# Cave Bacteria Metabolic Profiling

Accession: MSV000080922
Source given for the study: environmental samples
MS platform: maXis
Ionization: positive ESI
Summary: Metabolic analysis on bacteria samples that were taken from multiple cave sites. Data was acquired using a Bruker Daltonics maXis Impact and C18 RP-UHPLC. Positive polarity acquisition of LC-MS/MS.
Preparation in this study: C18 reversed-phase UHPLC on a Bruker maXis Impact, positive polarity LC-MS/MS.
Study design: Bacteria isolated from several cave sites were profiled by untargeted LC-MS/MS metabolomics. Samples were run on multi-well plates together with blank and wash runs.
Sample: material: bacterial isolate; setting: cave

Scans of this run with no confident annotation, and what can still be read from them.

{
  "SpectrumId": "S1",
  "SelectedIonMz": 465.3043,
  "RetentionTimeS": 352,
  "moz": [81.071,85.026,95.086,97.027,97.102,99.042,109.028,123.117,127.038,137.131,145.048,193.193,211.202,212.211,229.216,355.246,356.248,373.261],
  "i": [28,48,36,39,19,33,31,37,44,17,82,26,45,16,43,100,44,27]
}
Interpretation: Fragments with one fitting formula: 97.102 C7H13+, 95.086 C7H11+, 81.071 C6H9+.

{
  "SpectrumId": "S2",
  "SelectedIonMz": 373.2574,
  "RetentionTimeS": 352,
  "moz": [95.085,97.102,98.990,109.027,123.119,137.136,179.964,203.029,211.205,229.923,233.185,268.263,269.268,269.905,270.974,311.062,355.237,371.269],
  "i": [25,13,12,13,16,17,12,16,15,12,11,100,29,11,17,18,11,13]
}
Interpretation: Precursor loses C6H10O5 to 211.205. Fragments with one fitting formula: 97.102 C7H13+.

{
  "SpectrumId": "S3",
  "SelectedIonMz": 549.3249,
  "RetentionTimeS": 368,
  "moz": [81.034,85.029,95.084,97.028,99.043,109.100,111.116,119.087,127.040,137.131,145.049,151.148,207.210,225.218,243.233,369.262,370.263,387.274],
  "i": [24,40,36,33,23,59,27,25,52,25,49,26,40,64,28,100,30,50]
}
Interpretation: Precursor loses C6H10O5 to 387.274, C6H12O6 to 369.262, C12H20O10 to 225.218. Fragments with one fitting formula: 111.116 C8H15+, 85.029 C4H5O2+.

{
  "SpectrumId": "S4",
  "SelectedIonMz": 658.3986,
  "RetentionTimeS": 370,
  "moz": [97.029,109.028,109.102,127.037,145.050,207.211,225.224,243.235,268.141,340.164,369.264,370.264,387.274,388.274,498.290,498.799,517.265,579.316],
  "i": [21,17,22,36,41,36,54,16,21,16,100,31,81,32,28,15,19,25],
  "ion": ["C5H5O2+","C6H5O2+","C8H13+","C6H7O3+","C6H9O4+","C15H27+","C15H29O+","","C10H22NO7+","C13H26NO9+","","","C21H39O6+","C20H38NO6+","C22H44NO11+","","",""]
}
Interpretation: Composition C30H60NO14+; not identified further. (p = 0.98)

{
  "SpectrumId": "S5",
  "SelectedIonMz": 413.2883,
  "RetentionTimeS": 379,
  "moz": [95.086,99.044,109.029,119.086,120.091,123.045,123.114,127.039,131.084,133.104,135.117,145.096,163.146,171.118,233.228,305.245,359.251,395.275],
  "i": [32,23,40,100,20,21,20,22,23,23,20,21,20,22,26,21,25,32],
  "ion": ["C7H11+","C5H7O2+","C6H5O2+","C9H11+","","C7H7O2+","","C6H7O3+","C10H11+","","C10H15+","","C12H19+","C13H15+","C17H29+","C20H33O2+","","C23H39O5+ (loss of H2O)"]
}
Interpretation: Ion formula probably C23H41O6+. This scan alone may not settle the call. (p = 0.86)

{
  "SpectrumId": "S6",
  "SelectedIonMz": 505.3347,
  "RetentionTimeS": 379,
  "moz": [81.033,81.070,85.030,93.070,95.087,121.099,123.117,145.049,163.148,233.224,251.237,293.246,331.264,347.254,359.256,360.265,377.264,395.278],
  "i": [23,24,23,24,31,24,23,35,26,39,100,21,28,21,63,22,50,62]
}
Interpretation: Fragments with one fitting formula: 123.117 C9H15+, 95.087 C7H11+, 85.030 C4H5O2+.

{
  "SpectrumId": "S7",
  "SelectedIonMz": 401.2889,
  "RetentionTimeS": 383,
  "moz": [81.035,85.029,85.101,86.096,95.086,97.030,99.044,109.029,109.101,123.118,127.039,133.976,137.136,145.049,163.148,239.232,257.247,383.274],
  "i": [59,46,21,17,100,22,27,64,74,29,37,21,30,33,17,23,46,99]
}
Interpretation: Fragments with one fitting formula: 123.118 C9H15+, 97.030 C5H5O2+, 86.096 C5H12N+, 85.101 C6H13+. Possible markers: 86.096 (leucine or isoleucine immonium).

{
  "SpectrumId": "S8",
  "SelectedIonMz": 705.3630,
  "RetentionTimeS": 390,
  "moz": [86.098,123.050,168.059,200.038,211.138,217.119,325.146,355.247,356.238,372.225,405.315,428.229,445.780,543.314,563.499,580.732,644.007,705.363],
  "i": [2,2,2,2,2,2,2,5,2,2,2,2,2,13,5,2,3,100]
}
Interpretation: Precursor loses C6H10O5 to 543.314. Fragments with one fitting formula: 86.098 C5H12N+. Possible markers: 86.098 (leucine or isoleucine immonium).
